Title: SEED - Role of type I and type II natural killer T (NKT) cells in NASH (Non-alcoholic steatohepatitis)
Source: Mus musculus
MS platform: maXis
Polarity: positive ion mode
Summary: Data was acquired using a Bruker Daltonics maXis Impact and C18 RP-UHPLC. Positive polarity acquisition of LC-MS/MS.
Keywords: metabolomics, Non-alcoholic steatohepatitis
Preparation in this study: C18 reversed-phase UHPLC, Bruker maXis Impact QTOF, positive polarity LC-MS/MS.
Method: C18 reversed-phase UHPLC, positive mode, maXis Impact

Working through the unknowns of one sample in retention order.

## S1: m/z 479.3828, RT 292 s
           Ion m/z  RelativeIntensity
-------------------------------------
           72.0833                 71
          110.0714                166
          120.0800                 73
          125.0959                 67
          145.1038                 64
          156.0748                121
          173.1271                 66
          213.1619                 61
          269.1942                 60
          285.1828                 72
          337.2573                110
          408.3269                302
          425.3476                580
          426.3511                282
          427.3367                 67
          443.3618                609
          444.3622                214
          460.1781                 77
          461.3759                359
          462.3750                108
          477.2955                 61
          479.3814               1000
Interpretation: Likely Putrescine-CA, CC(CCC(=O)NCCCCN)C1CCC2C3C(O)CC4CC(O)CCC4(C)C3CC(O)C12C or a close isomer (C28H50N2O4, [M+H]+). Class: Steroids and steroid derivatives. (p = 0.86).
Candidates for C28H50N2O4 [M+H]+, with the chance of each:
  Putrescine-CA, CC(CCC(=O)NCCCCN)C1CCC2C3C(O)CC4CC(O)CCC4(C)C3CC(O)C12C (0.47)
  CC(CCC(=O)NCCCCN)C1CCC2C3C(O)C(O)C4CC(O)CCC4(C)C3CCC12C (in silico) (0.03)
  something else (0.50)
Peak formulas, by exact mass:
  479.3814 C28H51N2O4+ (precursor)
  461.3759 C28H49N2O3+
  443.3618 C28H47N2O2+
  427.3367 C27H43N2O2+
  408.3269 C28H42NO+
  285.1828 C14H25N2O4+
  173.1271 C8H17N2O2+
  125.0959 C8H13O+
  120.0800 C8H10N+

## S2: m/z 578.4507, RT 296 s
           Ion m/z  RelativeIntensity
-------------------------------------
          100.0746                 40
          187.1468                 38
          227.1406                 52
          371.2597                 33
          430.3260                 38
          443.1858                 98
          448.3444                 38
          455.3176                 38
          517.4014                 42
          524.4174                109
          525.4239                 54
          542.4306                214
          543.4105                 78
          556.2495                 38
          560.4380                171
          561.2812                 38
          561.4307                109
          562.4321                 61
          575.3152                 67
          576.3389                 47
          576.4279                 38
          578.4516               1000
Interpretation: Likely formula C33H59N3O5 ([M+H]+, ion C33H60N3O5+). Class: Steroids and steroid derivatives. This scan alone may not settle the call. (p = 0.91).
Candidates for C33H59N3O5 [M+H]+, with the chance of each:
  CC(=O)NCCCCNCCCNC(=O)CCC(C)C1CCC2C3C(O)C(O)C4CC(O)CCC4(C)C3CCC12C (0.17)
  N-acetyl-spermidine-CA, CC(=O)NCCCCNCCCNC(=O)CCC(C)C1CCC2C3C(O)CC4CC(O)CCC4(C)C3CC(O)C12C (0.17)
  CC(=O)NCCCNCCCCNC(=O)CCC(C)C1CCC2C3C(O)CC4CC(O)CCC4(C)C3CC(O)C12C (in silico) (0.12)
  something else (0.54)
Peak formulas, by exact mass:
  578.4516 C33H60N3O5+ (precursor)
  561.4307 C33H57N2O5+
  560.4380 C33H58N3O4+
  543.4105 C33H55N2O4+
  542.4306 C33H56N3O3+
  525.4239 C30H57N2O5+
  524.4174 C33H54N3O2+
  517.4014 C31H53N2O4+
  448.3444 C27H46NO4+
  430.3260 C22H44N3O5+
  187.1468 C14H19+
  100.0746 C5H10NO+

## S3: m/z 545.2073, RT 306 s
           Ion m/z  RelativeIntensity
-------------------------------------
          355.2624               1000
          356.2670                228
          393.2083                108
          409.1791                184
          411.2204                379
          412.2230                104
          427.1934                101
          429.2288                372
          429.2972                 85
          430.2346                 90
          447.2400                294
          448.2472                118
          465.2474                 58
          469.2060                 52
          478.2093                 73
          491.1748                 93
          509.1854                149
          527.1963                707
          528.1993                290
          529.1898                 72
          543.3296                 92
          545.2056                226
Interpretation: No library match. Candidate ion formulas, none certain: C26H38KN2O6S+ (score 0.12, explains 93%). Precursor loses H2O to 527.1963, 2 H2O to 509.1854.

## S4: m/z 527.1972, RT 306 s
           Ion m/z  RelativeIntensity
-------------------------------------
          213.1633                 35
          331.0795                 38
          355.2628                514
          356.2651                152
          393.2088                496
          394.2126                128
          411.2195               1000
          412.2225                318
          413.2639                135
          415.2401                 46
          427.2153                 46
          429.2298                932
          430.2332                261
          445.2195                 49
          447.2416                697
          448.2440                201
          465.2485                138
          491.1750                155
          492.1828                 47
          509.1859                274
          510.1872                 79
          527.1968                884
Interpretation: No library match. Candidate ion formulas, none certain: C25H37O8P2+ (score 0.37, explains 94%). Precursor loses H2O to 509.1859, 2 H2O to 491.1750, SO3 to 447.2416.

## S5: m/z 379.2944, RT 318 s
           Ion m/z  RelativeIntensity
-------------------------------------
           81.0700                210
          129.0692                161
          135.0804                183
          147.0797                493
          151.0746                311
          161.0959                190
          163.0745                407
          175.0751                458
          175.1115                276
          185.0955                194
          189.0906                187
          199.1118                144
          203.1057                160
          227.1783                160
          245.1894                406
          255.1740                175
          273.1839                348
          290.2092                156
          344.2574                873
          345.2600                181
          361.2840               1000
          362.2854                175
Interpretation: Best ion formula, uncertain: C22H39N2O3+. (p = 0.54).
Peak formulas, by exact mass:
  361.2840 C22H37N2O2+
  344.2574 C22H34NO2+
  290.2092 C18H28NO2+
  245.1894 C17H25O+
  203.1057 C13H15O2+
  199.1118 C14H15O+
  189.0906 C12H13O2+
  185.0955 C13H13O+
  175.1115 C12H15O+
  175.0751 C11H11O2+
  163.0745 C10H11O2+
  161.0959 C11H13O+
  151.0746 C9H11O2+
  147.0797 C10H11O+
  135.0804 C9H11O+
  129.0692 C10H9+
  81.0700 C6H9+

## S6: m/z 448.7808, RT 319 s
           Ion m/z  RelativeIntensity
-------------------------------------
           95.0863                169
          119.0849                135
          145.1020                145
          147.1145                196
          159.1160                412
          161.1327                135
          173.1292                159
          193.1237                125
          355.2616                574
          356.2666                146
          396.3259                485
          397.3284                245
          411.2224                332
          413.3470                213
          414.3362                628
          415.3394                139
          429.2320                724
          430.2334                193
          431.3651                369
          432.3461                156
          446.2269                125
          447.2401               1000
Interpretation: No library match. No confident formula. Fragments with one fitting formula: 95.0863 C7H11+.

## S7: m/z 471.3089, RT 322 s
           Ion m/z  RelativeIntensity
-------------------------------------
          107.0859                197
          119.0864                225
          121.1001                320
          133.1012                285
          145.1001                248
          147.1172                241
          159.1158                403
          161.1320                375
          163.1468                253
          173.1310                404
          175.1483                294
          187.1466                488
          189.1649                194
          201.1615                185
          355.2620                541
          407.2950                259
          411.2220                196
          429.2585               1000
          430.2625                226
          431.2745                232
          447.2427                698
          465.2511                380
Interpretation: Best ion formula, uncertain: C29H43O5+. (p = 0.69).
Peak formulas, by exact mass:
  431.2745 C26H39O5+
  429.2585 C26H37O5+
  407.2950 C28H39O2+
  355.2620 C24H35O2+
  201.1615 C15H21+
  189.1649 C14H21+
  187.1466 C14H19+
  175.1483 C13H19+
  173.1310 C13H17+
  163.1468 C12H19+
  161.1320 C12H17+
  159.1158 C12H15+
  147.1172 C11H15+
  145.1001 C11H13+
  133.1012 C10H13+
  121.1001 C9H13+
  119.0864 C9H11+
  107.0859 C8H11+

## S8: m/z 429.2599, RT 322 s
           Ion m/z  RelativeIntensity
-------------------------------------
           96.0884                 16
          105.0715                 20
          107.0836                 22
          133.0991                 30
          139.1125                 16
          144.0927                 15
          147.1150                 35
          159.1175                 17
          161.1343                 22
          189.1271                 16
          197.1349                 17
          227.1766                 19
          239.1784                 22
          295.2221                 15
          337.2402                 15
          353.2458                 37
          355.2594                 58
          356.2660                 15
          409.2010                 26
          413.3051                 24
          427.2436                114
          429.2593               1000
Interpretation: Best ion formula, uncertain: C24H38NaO5+. (p = 0.83).
Peak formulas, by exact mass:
  429.2593 C24H38NaO5+ (precursor)
  355.2594 C22H36NaO2+
  337.2402 C20H33O4+
  295.2221 C16H32NaO3+
  189.1271 C13H17O+
  159.1175 C12H15+
  139.1125 C9H15O+
  105.0715 C8H9+

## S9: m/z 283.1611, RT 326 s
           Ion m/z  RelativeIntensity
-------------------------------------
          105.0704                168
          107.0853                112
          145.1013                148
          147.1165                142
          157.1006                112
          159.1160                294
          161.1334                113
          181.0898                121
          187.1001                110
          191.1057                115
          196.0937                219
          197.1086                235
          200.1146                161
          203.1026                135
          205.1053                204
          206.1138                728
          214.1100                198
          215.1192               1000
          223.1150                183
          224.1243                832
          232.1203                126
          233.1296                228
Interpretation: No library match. No confident formula.

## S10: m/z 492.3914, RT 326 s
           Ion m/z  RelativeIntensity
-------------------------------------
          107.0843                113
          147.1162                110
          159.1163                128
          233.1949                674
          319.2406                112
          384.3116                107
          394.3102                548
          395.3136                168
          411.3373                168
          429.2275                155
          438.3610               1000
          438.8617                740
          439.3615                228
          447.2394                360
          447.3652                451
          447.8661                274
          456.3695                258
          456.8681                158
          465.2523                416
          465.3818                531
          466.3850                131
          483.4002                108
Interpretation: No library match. No confident formula. Precursor loses HCN to 465.3818, 2 H2O to 456.3695, 3 H2O to 438.3610.

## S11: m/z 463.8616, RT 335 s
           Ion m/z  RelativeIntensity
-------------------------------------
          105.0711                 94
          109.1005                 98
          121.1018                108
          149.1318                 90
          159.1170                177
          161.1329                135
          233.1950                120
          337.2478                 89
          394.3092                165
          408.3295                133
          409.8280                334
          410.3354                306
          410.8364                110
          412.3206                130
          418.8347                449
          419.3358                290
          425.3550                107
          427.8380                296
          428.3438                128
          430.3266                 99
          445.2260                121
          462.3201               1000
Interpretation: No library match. No confident formula. Precursor loses 2 H2O to 427.8380, 3 H2O to 409.8280. Fragments with one fitting formula: 121.1018 C9H13+.

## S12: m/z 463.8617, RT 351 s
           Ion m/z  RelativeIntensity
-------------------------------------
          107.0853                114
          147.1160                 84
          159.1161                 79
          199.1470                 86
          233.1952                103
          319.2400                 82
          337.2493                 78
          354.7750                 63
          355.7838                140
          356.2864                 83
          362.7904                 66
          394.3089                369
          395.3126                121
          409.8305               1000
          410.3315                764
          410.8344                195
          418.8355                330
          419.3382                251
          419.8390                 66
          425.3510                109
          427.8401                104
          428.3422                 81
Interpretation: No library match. No confident formula. Precursor loses 2 H2O to 427.8401, 3 H2O to 409.8305.

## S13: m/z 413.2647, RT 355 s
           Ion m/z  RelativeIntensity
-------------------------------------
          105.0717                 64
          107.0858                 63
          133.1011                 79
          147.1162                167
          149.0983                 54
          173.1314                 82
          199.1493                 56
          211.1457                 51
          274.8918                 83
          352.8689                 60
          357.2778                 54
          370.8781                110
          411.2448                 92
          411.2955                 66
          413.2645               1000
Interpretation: Tentatively 12-Ketolithocholic acid, CC(CCC(=O)O)C1CCC2C3CCC4CC(O)CCC4(C)C3CC(=O)C12C (C24H38O4, [M+Na]+). This scan alone may not settle the call. (p = 0.50).
Candidates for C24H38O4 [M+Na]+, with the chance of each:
  12-Ketolithocholic acid, CC(CCC(=O)O)C1CCC2C3CCC4CC(O)CCC4(C)C3CC(=O)C12C (0.50)
  3a,7k-chenodeoxy-cholic-acid, CC(CCC(=O)O)C1CCC2C3C(=O)CC4CC(O)CCC4(C)C3CCC12C (0.09)
  7beta-Hydroxy-12-oxo-5beta-cholan-24-oic Acid, CC(CCC(=O)O)C1CCC2C3C(O)CC4CCCCC4(C)C3CC(=O)C12C (0.03)
  something else (0.38)
Peak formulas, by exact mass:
  413.2645 C24H38NaO4+ (precursor)
  199.1493 C15H19+
  133.1011 C10H13+
  107.0858 C8H11+
  105.0717 C8H9+

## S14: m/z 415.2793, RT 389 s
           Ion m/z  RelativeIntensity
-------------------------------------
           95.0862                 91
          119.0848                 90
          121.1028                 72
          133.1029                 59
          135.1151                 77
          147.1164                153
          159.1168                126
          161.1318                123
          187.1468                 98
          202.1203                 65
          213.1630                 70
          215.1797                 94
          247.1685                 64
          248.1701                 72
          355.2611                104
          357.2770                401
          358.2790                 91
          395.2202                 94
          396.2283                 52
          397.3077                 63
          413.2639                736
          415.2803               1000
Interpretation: The ion is C24H40NaO4+. Class: Steroids and steroid derivatives. (p = 1.00).
Peak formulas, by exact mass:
  415.2803 C24H40NaO4+ (precursor)
  355.2611 C22H36NaO2+
  215.1797 C16H23+
  159.1168 C12H15+
  147.1164 C11H15+
  133.1029 C10H13+
  121.1028 C9H13+
  95.0862 C7H11+

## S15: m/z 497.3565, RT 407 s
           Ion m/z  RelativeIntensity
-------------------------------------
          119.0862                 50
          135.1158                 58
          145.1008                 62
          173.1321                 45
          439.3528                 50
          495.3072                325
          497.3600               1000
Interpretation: Best ion formula, uncertain: C30H50NaO4+. This scan alone may not settle the call.

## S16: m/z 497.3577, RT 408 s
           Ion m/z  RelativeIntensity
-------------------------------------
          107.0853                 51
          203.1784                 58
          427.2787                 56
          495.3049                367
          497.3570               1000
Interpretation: Best ion formula, uncertain: C30H50NaO4+. This scan alone may not settle the call.

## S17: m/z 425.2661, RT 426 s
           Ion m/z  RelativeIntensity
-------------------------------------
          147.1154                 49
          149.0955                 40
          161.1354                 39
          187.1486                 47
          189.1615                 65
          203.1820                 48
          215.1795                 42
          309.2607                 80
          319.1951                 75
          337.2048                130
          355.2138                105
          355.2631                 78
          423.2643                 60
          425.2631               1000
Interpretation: Best ion formula, uncertain: C25H38NaO4+. This scan alone may not settle the call.

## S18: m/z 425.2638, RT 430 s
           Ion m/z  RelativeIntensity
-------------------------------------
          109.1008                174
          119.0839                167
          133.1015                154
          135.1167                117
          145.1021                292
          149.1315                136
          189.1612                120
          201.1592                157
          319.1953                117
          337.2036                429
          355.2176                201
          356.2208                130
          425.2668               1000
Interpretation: Best ion formula, uncertain: C25H38NaO4+. This scan alone may not settle the call. (p = 0.76).
Peak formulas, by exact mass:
  425.2668 C25H38NaO4+ (precursor)
  145.1021 C11H13+
  135.1167 C10H15+
  133.1015 C10H13+
  109.1008 C8H13+

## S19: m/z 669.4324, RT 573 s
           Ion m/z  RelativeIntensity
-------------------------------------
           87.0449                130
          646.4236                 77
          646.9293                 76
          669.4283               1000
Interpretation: Best ion formula, uncertain: C40H61O8+. This scan alone may not settle the call.

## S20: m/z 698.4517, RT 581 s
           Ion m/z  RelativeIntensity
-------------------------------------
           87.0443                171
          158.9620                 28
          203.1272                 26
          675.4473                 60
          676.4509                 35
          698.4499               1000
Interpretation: Likely siloxane background ion. This scan alone may not settle the call. (p = 0.93)

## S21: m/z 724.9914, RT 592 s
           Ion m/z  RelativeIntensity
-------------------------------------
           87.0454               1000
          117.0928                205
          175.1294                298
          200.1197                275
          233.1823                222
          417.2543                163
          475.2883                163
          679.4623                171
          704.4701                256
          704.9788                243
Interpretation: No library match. No confident formula. Fragments with one fitting formula: 117.0928 C6H13O2+, 87.0454 C4H7O2+.

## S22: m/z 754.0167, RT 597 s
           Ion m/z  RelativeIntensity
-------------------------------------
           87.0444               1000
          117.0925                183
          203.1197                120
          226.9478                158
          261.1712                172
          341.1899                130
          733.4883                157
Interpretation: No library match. No confident formula. Fragments with one fitting formula: 117.0925 C6H13O2+, 87.0444 C4H7O2+.
